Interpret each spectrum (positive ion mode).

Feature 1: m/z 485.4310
peaks = {485.4299: (100, "C28H57N2O4+ precursor"), 100.1129: (57, "C6H14N+"), 83.0857: (4, "C6H11+"), 444.2593: 3, 298.3088: 2}
ID: Tentative composition C28H57N2O4+. A better scan would help confirm this. Estimated probability 0.82. tR 3.3 min.

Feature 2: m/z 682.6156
peaks = {369.3514: (100, "C27H45+"), 682.6115: (60, "C45H80NO3+ precursor"), 367.3335: 31, 385.3509: 15, 297.2443: (4, "C18H33O3+"), 665.5952: 4}
ID: Likely the lipid CE 18:2;O (C45H76O3, [M+NH4]+). A better scan would help confirm this. Estimated probability 0.84. tR 9.8 min.

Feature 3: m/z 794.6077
peaks = {653.5475: 100, 184.0732: (14, "C5H15NO4P+")}
ID: Tentatively the lipid PC O-38:5 (C46H84NO7P, [M+H]+). Estimated probability 0.50. tR 7.0 min.

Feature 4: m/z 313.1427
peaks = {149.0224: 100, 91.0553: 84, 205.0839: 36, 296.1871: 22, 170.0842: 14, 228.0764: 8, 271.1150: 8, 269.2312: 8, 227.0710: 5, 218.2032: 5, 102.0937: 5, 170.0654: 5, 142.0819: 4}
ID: Ion formula C19H21O4+; adduct and structure open. A better scan would help confirm this. tR 0.8 min.

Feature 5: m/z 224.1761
peaks = {224.1760: (100, "C12H22N3O+ precursor"), 182.1289: (22, "C9H16N3O+ (loss of C3H6)"), 165.0555: 15, 164.1177: 13, 123.0557: (12, "C6H7N2O+"), 93.0710: (8, "C7H9+"), 77.0407: 7, 122.0716: (7, "C6H8N3+"), 140.0818: (7, "C6H10N3O+ (loss of C6H12)"), 91.0558: 7, 141.1022: (6, "C7H13N2O+ (loss of C5H9N)"), 140.1194: (6, "C7H14N3+ (loss of C5H8O)"), 165.1025: (6, "C9H13N2O+ (loss of C3H9N)"), 141.1388: (6, "C8H17N2+ (loss of C4H5NO)")}
ID: [M+H]+ of C12H21N3O; best candidate, uncertain: N-hexyl-1,5-dimethylpyrazole-3-carboxamide, CCCCCCNC(=O)c1cc(C)n(C)n1. Estimated probability 0.56. tR 17.9 min.
Ranked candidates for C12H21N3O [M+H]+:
  N-hexyl-1,5-dimethylpyrazole-3-carboxamide, CCCCCCNC(=O)c1cc(C)n(C)n1 0.56
  something else 0.44

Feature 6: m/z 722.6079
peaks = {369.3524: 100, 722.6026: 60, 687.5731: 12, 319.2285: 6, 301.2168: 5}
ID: Precursor loses H2O + NH3 to 687.5731. Formula candidates: C47H80NO4+ 0.63. Assuming C47H80NO4+: fragment formulas: 687.5731 C47H75O3+, 369.3524 C27H45+, 319.2285 C20H31O3+, 301.2168 C20H29O2+. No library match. tR 8.5 min.

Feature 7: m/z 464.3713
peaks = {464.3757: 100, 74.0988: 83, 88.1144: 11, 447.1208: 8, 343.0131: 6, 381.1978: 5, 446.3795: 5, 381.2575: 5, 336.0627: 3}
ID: Ion formula C28H50NO4+; adduct and structure open. A better scan would help confirm this. tR 11.3 min.

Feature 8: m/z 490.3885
peaks = {490.3943: (100, "C30H52NO4+ precursor"), 100.1127: (37, "C6H14N+"), 455.3368: 10, 455.3196: 7, 83.0880: 5, 473.3902: (4, "C30H51NO3+•"), 432.3654: 4, 183.1041: 4, 313.2855: 4, 281.0732: 3, 88.1130: (3, "C5H14N+"), 313.2650: 3, 414.3453: 3, 157.0864: (3, "C8H13O3+")}
ID: Ion C30H52NO4+, likely [M+H]+ of C30H51NO4; structure open. Likely class: Steroids and steroid derivatives. A better scan would help confirm this. Estimated probability 0.83. tR 3.1 min.

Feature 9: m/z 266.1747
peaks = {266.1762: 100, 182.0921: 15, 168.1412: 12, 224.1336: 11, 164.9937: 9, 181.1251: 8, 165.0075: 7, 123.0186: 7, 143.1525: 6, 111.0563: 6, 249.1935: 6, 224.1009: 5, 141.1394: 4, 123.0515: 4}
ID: Small ions: 141.1394 C8H17N2+. No confident formula. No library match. tR 3.0 min.

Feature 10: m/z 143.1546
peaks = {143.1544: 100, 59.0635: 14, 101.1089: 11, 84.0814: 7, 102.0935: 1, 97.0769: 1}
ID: Tentative composition C8H19N2+. A better scan would help confirm this. tR 8.6 min.

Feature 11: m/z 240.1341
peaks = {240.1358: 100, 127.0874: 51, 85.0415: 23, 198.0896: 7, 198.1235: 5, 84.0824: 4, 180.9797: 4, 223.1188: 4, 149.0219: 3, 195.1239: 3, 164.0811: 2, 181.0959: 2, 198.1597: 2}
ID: Precursor loses C2H2O to 198.1235. Small ions: 127.0874 C6H11N2O+. No confident formula. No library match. tR 18.0 min.

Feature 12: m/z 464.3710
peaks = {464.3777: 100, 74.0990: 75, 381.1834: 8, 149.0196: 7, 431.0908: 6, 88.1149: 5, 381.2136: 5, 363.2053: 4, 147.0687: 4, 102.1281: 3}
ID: Tentative composition C28H50NO4+. A better scan would help confirm this. tR 8.0 min.

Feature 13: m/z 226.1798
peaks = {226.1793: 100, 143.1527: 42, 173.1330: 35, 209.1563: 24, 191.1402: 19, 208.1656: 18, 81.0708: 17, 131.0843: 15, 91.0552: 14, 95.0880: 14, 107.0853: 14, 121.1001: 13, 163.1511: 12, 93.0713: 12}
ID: Small ions: 107.0853 C8H11+, 81.0708 C6H9+. No confident formula. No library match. tR 3.3 min.

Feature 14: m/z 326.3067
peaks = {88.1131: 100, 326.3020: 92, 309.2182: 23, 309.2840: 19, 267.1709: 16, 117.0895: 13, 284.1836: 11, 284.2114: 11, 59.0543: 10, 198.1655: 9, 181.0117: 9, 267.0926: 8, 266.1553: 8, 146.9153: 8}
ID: Small ions: 88.1131 C5H14N+. Formula candidates: C20H40NO2+ 0.09. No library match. tR 2.7 min.

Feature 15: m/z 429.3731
peaks = {165.0921: (100, "C10H13O2+"), 429.3748: (53, "C29H49O2+ precursor"), 137.0979: 6, 205.1196: 5, 370.2596: 4}
ID: Ion formula C29H49O2+; adduct and structure open. A better scan would help confirm this. Estimated probability 0.96. tR 5.2 min.

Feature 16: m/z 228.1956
peaks = {228.1960: (100, "C13H26NO2+ precursor"), 175.1463: 40, 95.0867: (29, "C7H11+"), 193.1593: (28, "C13H21O+ (loss of H2O + NH3)"), 211.1690: (22, "C13H23O2+ (loss of NH3)"), 109.1013: (16, "C8H13+"), 67.0569: 14, 81.0704: (13, "C6H9+"), 55.0570: 10, 133.1012: (9, "C10H13+ (loss of C3H13NO2)"), 119.0855: (7, "C9H11+"), 151.1466: 6, 93.0709: (6, "C7H9+"), 135.1150: 6}
ID: Ion formula C13H26NO2+; adduct and structure open. Likely class: Fatty Acyls. Estimated probability 1.00. tR 3.0 min.

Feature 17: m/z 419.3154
peaks = {419.3173: (100, "C26H43O4+ precursor"), 149.0231: (54, "C8H5O3+"), 71.0869: 15, 293.1733: 13, 275.1652: (11, "C17H23O3+"), 85.1019: (9, "C6H13+"), 127.1481: (9, "C9H19+"), 167.0314: 8, 57.0717: 3, 336.1818: 2}
ID: [M+H]+ of C26H42O4; probably Diisononyl phthalate, CC(C)CCCCCCOC(=O)c1ccccc1C(=O)OCCCCCCC(C)C or a near isomer. Likely class: Benzene and substituted derivatives. Estimated probability 0.76. tR 4.6 min.
Ranked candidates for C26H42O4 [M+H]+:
  Diisononyl phthalate, CC(C)CCCCCCOC(=O)c1ccccc1C(=O)OCCCCCCC(C)C 0.76
  Bis(3,5,5-trimethylhexyl) phthalate, CC(CCOC(=O)c1ccccc1C(=O)OCCC(C)CC(C)(C)C)CC(C)(C)C 0.08
  something else 0.16

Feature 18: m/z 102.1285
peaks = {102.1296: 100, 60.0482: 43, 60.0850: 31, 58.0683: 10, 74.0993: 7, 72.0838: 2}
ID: Tentative composition C6H16N+. tR 8.1 min.

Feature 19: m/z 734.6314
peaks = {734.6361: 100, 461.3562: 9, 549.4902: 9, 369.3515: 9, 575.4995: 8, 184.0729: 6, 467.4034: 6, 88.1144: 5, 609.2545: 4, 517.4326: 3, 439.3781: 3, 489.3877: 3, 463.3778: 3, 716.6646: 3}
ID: No confident formula. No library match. tR 9.1 min.

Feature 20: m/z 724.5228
peaks = {724.5257: (100, "C41H75NO7P+ precursor"), 583.5042: 27, 335.2581: (17, "C21H35O3+"), 337.2719: 14, 388.2585: 9, 390.2748: 8, 458.2761: 3, 722.1885: 3, 609.5145: 2, 706.5165: (2, "C41H73NO6P+ (loss of H2O)"), 363.2881: 2, 339.2891: (1, "C21H39O3+")}
ID: Tentative composition C41H75NO7P+. A better scan would help confirm this. Estimated probability 0.64. tR 6.4 min.

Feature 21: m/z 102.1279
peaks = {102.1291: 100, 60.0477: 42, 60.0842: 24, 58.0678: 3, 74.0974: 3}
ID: Tentative composition C6H16N+. tR 2.7 min.

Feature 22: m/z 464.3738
peaks = {464.3738: (100, "C28H50NO4+ precursor"), 74.0974: (67, "C4H12N+"), 88.1138: 9, 429.0929: 7, 405.2235: 5, 447.3738: 4, 102.1235: 4, 381.2416: 4, 381.2168: 4}
ID: Tentative composition C28H50NO4+. Likely class: Steroids and steroid derivatives. Estimated probability 0.76. tR 10.8 min.

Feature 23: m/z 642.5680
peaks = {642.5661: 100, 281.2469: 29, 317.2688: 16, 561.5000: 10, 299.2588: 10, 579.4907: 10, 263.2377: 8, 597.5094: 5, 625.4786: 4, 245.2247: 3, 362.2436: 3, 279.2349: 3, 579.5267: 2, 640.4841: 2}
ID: Tentative composition C38H76NO6+. tR 2.7 min.

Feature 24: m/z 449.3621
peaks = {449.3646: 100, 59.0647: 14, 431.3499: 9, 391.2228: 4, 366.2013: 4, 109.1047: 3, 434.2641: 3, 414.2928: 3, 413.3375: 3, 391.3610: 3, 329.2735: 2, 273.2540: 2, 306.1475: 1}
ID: Tentative composition C28H49O4+. This ion alone may not settle the call. tR 2.3 min.

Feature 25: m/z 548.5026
peaks = {475.4138: (100, "C31H55O3+ (loss of C4H11N)"), 419.3528: (94, "C27H47O3+"), 548.5055: (72, "C35H66NO3+ precursor"), 149.0596: (43, "C9H9O2+"), 167.0685: 20, 107.0501: (18, "C7H7O+"), 531.4841: 14, 163.1111: 6, 219.1728: 5}
ID: [M+NH4]+ of C35H62O3; probably Irganox 1076, CCCCCCCCCCCCCCCCCCOC(=O)CCc1cc(C(C)(C)C)c(O)c(C(C)(C)C)c1 or a near isomer. Estimated probability 0.87. tR 8.4 min.
Ranked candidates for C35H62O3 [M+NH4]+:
  Irganox 1076, CCCCCCCCCCCCCCCCCCOC(=O)CCc1cc(C(C)(C)C)c(O)c(C(C)(C)C)c1 0.39
  octadecyl 3-(2,3-ditert-butyl-4-hydroxyphenyl)propanoate, CCCCCCCCCCCCCCCCCCOC(=O)CCc1ccc(O)c(C(C)(C)C)c1C(C)(C)C 0.03
  something else 0.58

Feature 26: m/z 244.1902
peaks = {244.1910: (100, "C13H26NO3+ precursor"), 227.1648: (65, "C13H23O3+ (loss of NH3)"), 163.1474: 40, 181.1596: (29, "C12H21O+ (loss of CH5NO2)"), 55.0577: 13, 83.0870: 13, 121.1030: 12, 81.0721: 12, 226.1771: 12, 97.1010: (11, "C7H13+"), 208.1702: (8, "C13H22NO+ (loss of 2 H2O)"), 198.1838: 8, 69.0711: (7, "C5H9+"), 107.0855: (7, "C8H11+")}
ID: Tentative composition C13H26NO3+. A better scan would help confirm this. Estimated probability 0.86. tR 3.3 min.

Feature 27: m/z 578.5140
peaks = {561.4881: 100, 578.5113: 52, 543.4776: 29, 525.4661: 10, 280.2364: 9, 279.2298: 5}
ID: Precursor loses NH3 to 561.4881, H2O + NH3 to 543.4776. Formula candidates: C36H68NO4+ 0.92. Top candidate: [M+NH4]+ of C36H64O4. Assuming C36H68NO4+: fragments: 561.4881 C36H65O4+, 543.4776 C36H63O3+, 525.4661 C36H61O2+. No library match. tR 4.2 min.

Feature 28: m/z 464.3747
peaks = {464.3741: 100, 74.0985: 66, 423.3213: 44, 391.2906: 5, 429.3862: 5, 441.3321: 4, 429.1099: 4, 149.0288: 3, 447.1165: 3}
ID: Tentative composition C28H50NO4+. A better scan would help confirm this. tR 3.7 min.

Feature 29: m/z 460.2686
peaks = {460.2706: (100, "C26H38NO6+ precursor"), 415.2130: (61, "C24H31O6+ (loss of C2H7N)"), 119.0861: (41, "C9H11+"), 135.0804: (12, "C9H11O+"), 281.1386: (7, "C15H21O5+")}
ID: Tentative composition C26H38NO6+. Estimated probability 0.59. tR 0.6 min.

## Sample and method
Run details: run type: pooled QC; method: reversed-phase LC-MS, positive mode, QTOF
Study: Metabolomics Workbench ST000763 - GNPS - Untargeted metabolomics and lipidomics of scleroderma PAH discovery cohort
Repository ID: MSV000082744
